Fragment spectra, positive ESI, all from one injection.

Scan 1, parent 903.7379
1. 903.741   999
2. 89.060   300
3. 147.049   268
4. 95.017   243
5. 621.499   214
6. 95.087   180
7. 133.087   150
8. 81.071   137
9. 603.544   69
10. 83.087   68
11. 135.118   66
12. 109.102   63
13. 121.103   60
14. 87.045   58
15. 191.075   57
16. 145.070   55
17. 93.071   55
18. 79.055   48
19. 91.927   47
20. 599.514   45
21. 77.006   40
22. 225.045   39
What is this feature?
Ion formula probably C57H100NaO6+. Eluted at 6.5 min.

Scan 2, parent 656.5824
1. 383.315   999 C23H43O4+
2. 551.502   360
3. 384.319   291
4. 95.086   206 C7H11+
5. 355.284   164 C21H39O4+
6. 552.506   156
7. 81.071   127
8. 109.102   114 C8H13+
9. 411.346   111
10. 85.102   108 C6H13+
11. 83.087   87
12. 239.241   83
13. 89.061   77
14. 123.119   65
15. 183.090   60
16. 97.103   60
17. 356.293   59
18. 383.268   47
19. 137.134   27
20. 553.518   25
21. 412.355   23
22. 133.087   22
Annotation?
C39H78NO6+; most likely C39H74O6 as [M+NH4]+. No structure assigned. This scan alone may not settle the call. Estimated probability 0.86. Eluted at 6.5 min.

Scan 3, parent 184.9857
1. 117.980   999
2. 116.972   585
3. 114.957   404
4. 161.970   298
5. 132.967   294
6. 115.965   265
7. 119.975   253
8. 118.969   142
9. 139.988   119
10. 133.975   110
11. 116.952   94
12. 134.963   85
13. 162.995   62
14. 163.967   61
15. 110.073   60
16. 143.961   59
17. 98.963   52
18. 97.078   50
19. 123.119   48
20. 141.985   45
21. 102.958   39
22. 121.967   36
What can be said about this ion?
Likely inorganic or metal-containing ion. Estimated probability 0.80. Eluted at 6.5 min.

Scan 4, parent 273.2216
1. 273.221   999 C19H29O+ (precursor)
2. 150.105   148 C10H14O+•
3. 201.163   63 C15H21+ (loss of C4H8O)
4. 111.082   46
5. 97.066   42
6. 203.146   42
7. 95.087   38
8. 258.202   33
9. 145.102   17 C11H13+ (loss of C8H16O)
10. 123.082   17 C8H11O+ (loss of C11H18)
11. 163.113   16
12. 175.151   15
13. 177.165   14 C13H21+ (loss of C6H8O)
14. 217.163   14
15. 135.082   13
16. 109.103   13
17. 163.100   13
18. 165.010   12
19. 111.093   12
20. 232.159   12
21. 81.071   12 C6H9+ (loss of C13H20O)
22. 121.102   11 C9H13+ (loss of C10H16O)
Annotation?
C19H29O+; most likely C19H28O as [M+H]+. No structure assigned. Estimated probability 0.74. Eluted at 6.4 min.

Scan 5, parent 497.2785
1. 497.279   999 C24H41N4O5S+ (precursor)
2. 441.218   217 C20H33N4O5S+ (loss of C4H8)
3. 442.226   54 C20H34N4O5S+•
4. 97.102   23 C7H13+
5. 95.087   22
6. 89.061   18
7. 85.077   18 C4H9N2+
8. 382.115   17
9. 155.848   16
10. 385.161   16
11. 97.908   14
12. 133.087   14
13. 245.784   14
14. 110.073   13
Best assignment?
[M+H]+ of C24H40N4O5S; best candidate, uncertain: Cc1c(C)c(S(=O)(=O)NC(N)=NCCCC(N)C(=O)OC(C)(C)C)c(C)c2c1OC(C)(C)CC2. This scan alone may not settle the call. Estimated probability 0.65. Eluted at 6.4 min.
Ranked candidates for C24H40N4O5S [M+H]+: 0.65 Cc1c(C)c(S(=O)(=O)NC(N)=NCCCC(N)C(=O)OC(C)(C)C)c(C)c2c1OC(C)(C)CC2; 0.35 not listed

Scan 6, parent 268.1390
1. 195.123   999 C8H19O5+ (loss of C2H3NO2)
2. 98.985   783
3. 89.060   575 C4H9O2+ (loss of C6H13NO5)
4. 133.086   424 C6H13O3+ (loss of C4H9NO4)
5. 223.121   330
6. 185.003   252
7. 95.087   181
8. 81.071   156
9. 196.128   144
10. 109.102   140 C8H13+ (loss of C2H9NO7)
11. 199.114   127
12. 268.139   84 C10H22NO7+ (precursor)
13. 157.008   79
14. 213.130   71
15. 107.087   66
16. 161.083   66
17. 83.087   65
18. 123.118   58
19. 177.114   52
20. 131.975   50
21. 110.073   45
22. 87.045   43
Annotation?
Ion formula probably C10H22NO7+. This spectrum alone may not be enough to confirm it. Estimated probability 0.80. Eluted at 6.5 min.

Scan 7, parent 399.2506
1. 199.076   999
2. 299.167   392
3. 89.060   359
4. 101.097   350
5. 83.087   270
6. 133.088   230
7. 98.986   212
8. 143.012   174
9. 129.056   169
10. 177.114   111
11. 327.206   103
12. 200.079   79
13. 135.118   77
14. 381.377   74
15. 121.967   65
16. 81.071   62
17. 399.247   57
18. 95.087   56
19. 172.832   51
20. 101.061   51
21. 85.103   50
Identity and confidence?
Ion formula probably C18H40O7P+. Eluted at 6.4 min.

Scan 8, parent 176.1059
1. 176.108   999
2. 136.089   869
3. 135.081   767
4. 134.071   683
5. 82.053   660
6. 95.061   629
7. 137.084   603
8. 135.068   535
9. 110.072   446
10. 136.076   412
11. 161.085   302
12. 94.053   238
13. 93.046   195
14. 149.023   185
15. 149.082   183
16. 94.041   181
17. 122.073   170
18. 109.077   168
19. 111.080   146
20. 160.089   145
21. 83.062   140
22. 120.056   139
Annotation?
Ion formula probably C11H14NO+. This scan alone may not settle the call. Eluted at 6.4 min.

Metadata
Listed for the study as a whole: Homo sapiens, environmental samples
Mass spectrometer: Orbitrap (Q-Exactive)
Study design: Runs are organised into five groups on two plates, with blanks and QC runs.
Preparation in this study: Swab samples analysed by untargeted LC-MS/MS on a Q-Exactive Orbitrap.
Material: swab
Repository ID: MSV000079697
